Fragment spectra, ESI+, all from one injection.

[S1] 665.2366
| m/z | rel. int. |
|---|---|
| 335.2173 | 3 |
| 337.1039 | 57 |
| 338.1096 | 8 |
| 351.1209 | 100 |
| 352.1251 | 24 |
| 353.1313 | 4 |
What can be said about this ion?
Formula candidates: C39H37O10+, score 0.23. RT 261 s.

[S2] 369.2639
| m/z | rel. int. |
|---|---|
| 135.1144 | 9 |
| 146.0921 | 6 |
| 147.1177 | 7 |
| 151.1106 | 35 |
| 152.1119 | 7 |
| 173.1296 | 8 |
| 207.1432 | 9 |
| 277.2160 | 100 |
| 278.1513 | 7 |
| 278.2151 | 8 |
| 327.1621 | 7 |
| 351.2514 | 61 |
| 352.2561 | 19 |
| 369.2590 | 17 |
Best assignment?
Likely formula C21H36O5 ([M+H]+, ion C21H37O5+). (p = 0.79). RT 262 s.
Peak assignments: m/z 369.2590 C21H37O5+ (precursor) | m/z 351.2514 C21H35O4+ loss of H2O | m/z 277.2160 C18H29O2+ loss of C3H8O3 | m/z 151.1106 C10H15O+ | m/z 147.1177 C11H15+

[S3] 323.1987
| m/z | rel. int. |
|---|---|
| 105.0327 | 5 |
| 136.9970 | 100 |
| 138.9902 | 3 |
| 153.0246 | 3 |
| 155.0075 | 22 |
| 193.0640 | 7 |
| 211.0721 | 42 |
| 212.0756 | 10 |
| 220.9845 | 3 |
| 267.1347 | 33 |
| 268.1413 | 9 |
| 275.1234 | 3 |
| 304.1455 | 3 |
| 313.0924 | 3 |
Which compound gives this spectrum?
Ion formula probably C15H32O5P+. A better scan would help confirm this. Much of the strong signal is not assigned to this ion. RT 265 s.

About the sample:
Sample origin: Homo sapiens
Mass spectrometer: maXis
Clinical group: healthy
Material: skin
Title: DrugMetabolism
